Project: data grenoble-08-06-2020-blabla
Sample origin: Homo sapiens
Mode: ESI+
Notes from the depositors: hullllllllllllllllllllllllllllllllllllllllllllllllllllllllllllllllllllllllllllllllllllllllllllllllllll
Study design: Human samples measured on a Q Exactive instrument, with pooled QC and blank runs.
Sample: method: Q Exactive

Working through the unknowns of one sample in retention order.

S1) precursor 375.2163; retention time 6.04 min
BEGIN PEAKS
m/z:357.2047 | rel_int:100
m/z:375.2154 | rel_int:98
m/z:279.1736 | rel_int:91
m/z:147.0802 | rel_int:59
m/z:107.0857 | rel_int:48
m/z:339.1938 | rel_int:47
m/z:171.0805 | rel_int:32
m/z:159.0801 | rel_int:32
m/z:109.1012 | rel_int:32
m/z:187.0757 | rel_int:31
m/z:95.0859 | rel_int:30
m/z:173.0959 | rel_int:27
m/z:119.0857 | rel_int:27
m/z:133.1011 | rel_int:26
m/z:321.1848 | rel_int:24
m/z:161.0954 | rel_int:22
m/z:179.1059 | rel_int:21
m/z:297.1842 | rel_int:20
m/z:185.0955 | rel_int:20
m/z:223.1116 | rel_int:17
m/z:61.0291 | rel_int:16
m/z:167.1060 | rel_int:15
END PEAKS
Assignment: Main product ions: 187.0757 C12H11O2+, 171.0805 C12H11O+, 159.0801 C11H11O+, 147.0802 C10H11O+, 109.1012 C8H13+, 107.0857 C8H11+. Likely formula C22H30O5 ([M+H]+, ion C22H31O5+). Likely class: Steroids and steroid derivatives. Confidence 0.92.
Possible structures for C22H30O5 [M+H]+ (probability): CC1CC2C3CCC4=CC(=O)C=CC4(C)C3C(=O)CC2(C)C1(O)C(O)CO, p=25%; CC1CC2C(C(=O)CC3(C)C2CCC3(O)C(O)CO)C2(C)C=CC(=O)C=C12, p=17%; CC1CC2C3C(O)C(O)C4=CC(=O)C=CC4(C)C3CCC2(C)C1C(=O)CO, p=6%; CC1(O)CC2C3CCC4=CC(=O)C=CC4(C)C3C(O)CC2(C)C1C(=O)CO, p=4%; not listed, p=48%

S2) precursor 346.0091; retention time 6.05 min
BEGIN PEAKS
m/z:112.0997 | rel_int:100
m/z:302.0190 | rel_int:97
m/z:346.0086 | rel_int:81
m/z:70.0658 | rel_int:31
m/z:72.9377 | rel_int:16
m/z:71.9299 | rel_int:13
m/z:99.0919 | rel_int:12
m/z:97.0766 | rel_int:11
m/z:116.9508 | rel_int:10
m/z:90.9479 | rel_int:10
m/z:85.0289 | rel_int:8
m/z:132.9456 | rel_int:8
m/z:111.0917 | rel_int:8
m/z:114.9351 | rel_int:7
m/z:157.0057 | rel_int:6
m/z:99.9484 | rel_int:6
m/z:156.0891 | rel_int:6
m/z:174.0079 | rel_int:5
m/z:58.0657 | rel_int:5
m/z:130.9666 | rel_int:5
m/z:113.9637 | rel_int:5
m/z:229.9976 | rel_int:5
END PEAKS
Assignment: Reads as iron adduct ion (FeC10H14N2O8+). Confidence 0.67.

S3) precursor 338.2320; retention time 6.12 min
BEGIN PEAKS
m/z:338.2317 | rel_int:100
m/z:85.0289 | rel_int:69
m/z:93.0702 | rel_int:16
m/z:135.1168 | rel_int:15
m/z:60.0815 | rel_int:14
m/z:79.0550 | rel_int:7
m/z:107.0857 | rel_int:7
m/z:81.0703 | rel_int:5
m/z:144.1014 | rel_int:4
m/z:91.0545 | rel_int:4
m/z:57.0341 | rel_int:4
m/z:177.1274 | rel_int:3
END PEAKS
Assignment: Likely formula C19H31NO4 ([M+H]+, ion C19H32NO4+). Confidence 0.79.

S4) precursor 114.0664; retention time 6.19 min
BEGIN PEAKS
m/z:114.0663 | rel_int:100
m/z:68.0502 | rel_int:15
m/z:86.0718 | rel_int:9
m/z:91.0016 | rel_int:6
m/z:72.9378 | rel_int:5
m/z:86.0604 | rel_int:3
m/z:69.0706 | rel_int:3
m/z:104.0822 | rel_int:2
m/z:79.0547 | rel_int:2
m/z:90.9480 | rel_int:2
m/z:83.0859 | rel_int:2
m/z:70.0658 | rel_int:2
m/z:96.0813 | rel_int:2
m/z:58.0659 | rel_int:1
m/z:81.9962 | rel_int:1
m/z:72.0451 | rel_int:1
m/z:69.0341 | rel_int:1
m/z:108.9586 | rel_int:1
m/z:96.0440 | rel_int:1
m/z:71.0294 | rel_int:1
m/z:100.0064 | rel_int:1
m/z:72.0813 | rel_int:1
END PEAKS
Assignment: Composition C4H8N3O+; not identified further. This scan alone may not settle the call.

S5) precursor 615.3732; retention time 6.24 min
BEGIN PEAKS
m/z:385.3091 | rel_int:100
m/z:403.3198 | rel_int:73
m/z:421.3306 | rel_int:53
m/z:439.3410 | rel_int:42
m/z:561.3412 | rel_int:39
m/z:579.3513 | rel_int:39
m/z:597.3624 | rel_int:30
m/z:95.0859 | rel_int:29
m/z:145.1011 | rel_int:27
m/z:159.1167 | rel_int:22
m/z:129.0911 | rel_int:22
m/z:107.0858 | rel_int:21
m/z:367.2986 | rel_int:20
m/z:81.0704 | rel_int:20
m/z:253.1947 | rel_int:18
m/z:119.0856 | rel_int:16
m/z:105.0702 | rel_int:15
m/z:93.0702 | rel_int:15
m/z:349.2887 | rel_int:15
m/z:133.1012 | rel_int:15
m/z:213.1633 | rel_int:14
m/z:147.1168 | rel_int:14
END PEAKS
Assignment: Composition C32H55O11+; not identified further.

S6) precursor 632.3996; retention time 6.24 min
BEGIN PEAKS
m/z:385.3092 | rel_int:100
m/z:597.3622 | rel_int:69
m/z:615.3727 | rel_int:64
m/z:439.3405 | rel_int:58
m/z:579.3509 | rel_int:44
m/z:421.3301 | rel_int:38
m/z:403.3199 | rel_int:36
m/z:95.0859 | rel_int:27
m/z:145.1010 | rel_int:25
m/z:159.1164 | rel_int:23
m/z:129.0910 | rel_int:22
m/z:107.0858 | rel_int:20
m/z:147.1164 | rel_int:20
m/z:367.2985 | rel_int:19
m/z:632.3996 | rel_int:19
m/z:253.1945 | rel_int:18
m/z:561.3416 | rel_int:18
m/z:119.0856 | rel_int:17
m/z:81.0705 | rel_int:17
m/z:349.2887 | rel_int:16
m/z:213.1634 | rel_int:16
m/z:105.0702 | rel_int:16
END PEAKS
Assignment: Likely formula C32H54O11 ([M+NH4]+, ion C32H58NO11+).

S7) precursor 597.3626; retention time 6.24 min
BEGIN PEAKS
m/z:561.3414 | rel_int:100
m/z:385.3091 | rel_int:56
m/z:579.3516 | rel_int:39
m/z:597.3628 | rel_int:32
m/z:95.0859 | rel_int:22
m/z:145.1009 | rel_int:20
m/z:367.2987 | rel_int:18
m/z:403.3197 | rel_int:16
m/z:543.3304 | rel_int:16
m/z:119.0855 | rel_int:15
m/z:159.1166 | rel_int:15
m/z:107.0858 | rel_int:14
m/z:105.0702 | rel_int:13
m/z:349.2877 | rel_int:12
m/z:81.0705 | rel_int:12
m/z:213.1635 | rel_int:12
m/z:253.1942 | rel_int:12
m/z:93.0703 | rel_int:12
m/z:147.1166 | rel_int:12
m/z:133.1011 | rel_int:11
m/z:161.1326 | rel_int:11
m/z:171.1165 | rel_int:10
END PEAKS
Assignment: Assigned ions: 159.1166 C12H15+, 145.1009 C11H13+, 119.0855 C9H11+, 107.0858 C8H11+, 105.0702 C8H9+, 95.0859 C7H11+. Composition C32H53O10+; not identified further.

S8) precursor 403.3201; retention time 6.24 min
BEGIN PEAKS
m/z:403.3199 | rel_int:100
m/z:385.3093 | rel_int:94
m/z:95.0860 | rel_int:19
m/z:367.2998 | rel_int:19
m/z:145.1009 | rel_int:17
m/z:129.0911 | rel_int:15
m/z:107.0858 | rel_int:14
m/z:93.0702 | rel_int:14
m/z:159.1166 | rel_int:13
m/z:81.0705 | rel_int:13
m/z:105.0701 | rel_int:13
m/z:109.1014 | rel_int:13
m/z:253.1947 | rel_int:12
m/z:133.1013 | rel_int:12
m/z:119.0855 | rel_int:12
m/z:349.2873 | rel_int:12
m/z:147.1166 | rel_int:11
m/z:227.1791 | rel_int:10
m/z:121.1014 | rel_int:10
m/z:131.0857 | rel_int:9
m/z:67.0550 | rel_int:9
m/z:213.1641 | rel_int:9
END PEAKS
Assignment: Composition C26H43O3+; not identified further. Possibly formed in the source. Confidence 1.00.

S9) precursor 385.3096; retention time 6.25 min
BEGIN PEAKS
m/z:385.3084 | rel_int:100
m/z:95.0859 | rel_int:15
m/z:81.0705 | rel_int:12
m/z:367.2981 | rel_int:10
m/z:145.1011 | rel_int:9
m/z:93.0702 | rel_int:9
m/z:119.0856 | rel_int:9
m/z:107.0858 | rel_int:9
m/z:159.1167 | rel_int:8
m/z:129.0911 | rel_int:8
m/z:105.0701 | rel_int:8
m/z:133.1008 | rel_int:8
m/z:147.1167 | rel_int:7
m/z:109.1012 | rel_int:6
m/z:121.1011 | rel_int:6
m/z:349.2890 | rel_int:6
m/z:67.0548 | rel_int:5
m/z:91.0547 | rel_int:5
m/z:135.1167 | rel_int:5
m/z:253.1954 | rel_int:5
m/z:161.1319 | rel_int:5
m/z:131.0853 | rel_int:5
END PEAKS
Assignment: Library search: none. No confident formula. Mass differences fit 2 H2O to 349.2890. Small ions: 145.1011 C11H13+, 95.0859 C7H11+, 81.0705 C6H9+.

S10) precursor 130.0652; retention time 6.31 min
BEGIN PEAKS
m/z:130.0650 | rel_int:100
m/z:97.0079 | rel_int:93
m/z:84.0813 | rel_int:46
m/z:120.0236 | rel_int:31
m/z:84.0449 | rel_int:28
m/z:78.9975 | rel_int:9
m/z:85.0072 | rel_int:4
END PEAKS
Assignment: Composition C9H8N+; not identified further. Much of the strong signal is not assigned to this ion.

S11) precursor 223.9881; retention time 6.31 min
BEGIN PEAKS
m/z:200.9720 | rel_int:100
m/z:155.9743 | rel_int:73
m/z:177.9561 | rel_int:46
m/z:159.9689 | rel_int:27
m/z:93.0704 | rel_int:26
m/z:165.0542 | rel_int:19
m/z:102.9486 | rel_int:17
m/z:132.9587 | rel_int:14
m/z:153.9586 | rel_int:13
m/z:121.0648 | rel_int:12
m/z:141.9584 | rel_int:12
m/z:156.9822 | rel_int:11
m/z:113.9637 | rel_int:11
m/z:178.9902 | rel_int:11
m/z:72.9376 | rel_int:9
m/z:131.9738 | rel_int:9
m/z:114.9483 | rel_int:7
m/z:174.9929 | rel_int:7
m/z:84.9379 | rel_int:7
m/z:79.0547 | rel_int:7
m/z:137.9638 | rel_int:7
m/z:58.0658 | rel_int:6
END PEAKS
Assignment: Likely inorganic or metal-containing ion. Confidence 0.80.

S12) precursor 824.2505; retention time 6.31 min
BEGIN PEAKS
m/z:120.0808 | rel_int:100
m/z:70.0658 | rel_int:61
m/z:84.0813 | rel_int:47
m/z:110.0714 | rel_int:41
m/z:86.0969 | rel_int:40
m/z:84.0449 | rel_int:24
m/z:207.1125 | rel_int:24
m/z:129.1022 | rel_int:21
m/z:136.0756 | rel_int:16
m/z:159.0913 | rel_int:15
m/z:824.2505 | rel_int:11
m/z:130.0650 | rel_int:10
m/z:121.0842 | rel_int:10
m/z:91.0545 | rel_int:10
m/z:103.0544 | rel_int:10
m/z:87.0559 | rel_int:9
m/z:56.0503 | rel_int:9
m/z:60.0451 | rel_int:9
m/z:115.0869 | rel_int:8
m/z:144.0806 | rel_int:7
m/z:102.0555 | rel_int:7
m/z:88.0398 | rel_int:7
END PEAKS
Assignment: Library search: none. No confident formula. Small ions: 120.0808 C8H10N+, 84.0813 C5H10N+, 70.0658 C4H8N+. Often a marker: 120.0808 (phenylalanine immonium), 84.0813 (lysine or pipecolate immonium), 70.0658 (proline immonium); isomers are possible.

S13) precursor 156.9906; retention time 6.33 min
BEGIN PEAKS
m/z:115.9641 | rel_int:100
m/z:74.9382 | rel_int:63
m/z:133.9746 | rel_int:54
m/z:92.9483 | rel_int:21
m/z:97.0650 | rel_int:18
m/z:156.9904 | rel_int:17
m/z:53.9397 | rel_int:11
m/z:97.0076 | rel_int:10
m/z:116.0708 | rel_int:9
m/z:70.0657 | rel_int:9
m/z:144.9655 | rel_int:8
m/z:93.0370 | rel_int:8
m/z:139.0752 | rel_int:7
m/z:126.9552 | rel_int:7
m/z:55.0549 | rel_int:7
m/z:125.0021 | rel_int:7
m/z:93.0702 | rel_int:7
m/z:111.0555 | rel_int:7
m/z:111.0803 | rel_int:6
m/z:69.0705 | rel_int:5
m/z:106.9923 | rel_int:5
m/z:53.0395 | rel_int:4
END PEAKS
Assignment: Likely inorganic or metal-containing ion. This scan alone may not settle the call. Confidence 0.78.

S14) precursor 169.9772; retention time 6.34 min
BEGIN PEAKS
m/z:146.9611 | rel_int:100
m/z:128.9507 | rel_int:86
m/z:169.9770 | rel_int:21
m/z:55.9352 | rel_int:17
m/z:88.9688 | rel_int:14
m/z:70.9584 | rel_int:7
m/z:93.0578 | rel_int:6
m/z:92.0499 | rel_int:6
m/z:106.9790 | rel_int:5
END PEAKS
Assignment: Likely inorganic or metal-containing ion. Confidence 0.80.

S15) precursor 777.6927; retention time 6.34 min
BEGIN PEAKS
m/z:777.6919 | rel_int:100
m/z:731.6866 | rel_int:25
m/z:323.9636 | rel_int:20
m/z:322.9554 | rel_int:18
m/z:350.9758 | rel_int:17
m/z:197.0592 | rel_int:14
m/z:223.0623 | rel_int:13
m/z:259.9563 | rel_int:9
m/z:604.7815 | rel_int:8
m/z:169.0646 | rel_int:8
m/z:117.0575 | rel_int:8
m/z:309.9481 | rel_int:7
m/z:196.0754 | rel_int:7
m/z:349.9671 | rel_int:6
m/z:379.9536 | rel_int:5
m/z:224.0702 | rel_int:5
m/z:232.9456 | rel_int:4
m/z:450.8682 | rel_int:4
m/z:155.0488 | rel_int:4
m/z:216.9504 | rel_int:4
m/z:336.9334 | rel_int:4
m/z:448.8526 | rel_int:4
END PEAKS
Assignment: Composition C47H94NaO6+; not identified further.

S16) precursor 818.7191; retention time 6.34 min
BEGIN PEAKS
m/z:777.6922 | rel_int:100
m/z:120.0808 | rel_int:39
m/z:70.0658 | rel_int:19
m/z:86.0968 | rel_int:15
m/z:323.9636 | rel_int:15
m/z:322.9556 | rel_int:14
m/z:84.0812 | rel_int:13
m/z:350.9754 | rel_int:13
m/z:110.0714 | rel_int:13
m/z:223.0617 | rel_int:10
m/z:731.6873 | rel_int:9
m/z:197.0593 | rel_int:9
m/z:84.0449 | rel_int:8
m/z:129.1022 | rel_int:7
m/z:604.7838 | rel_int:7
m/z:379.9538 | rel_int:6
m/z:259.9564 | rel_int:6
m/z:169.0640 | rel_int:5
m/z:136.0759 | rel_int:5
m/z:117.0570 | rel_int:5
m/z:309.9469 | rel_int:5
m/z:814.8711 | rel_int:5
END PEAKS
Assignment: Composition C49H97NNaO6+; not identified further. Another ion of the same compound would help confirm this.

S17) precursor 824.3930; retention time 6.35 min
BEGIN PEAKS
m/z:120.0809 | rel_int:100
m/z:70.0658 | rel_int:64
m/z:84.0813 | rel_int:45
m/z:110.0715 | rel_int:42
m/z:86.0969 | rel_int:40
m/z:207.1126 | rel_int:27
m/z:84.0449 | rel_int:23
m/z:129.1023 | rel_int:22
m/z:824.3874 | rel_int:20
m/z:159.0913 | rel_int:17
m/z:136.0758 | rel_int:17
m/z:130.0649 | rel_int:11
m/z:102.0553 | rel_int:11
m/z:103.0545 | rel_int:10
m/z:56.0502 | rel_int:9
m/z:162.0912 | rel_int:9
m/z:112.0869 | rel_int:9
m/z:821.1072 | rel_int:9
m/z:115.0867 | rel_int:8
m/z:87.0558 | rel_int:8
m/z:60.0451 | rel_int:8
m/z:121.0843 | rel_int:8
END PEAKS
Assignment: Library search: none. No confident formula. Small ions: 120.0809 C8H10N+, 84.0813 C5H10N+, 70.0658 C4H8N+. Often a marker: 120.0809 (phenylalanine immonium), 84.0813 (lysine or pipecolate immonium), 70.0658 (proline immonium); isomers are possible.

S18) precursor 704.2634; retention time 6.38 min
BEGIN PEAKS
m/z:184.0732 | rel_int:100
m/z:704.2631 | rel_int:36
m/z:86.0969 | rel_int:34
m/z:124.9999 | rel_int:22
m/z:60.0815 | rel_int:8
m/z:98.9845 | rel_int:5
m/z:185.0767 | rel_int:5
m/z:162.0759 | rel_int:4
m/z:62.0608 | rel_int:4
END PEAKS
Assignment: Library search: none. No confident formula. Small ions: 86.0969 C5H12N+, 60.0815 C3H10N+.

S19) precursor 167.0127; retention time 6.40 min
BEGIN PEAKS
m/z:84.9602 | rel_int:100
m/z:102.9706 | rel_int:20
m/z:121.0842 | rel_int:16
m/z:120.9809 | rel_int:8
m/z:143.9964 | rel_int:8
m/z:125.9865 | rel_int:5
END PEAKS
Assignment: Likely inorganic or metal-containing ion. Confidence 0.80.

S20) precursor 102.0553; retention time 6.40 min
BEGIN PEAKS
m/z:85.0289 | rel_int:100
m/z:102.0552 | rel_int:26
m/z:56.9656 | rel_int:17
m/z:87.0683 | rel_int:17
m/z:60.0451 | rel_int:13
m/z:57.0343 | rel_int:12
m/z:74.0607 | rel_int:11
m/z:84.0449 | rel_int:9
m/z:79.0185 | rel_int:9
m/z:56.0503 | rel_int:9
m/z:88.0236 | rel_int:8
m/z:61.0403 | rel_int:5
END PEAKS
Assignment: Likely formula C4H7NO2 ([M+H]+, ion C4H8NO2+). Confidence 0.75.
Possible structures for C4H7NO2 [M+H]+ (probability): Acetoacetamide, CC(=O)CC(N)=O, p=27%; not listed, p=73%

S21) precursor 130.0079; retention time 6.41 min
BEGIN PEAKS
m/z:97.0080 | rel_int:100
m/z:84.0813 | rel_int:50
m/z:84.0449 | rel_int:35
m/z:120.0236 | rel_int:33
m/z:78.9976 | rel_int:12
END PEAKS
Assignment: Reads as aluminium adduct ion (AlC3H5NO3+). Confidence 0.52.

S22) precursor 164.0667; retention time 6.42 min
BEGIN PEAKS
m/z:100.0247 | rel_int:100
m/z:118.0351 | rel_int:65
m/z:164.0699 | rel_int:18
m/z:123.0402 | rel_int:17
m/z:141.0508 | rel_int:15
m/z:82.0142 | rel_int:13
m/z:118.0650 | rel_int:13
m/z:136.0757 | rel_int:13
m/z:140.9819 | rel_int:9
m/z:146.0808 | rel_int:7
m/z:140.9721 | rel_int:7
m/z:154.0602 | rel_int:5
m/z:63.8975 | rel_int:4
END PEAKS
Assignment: Reads as magnesium adduct ion (MgC6H10N3O+). Confidence 0.56.
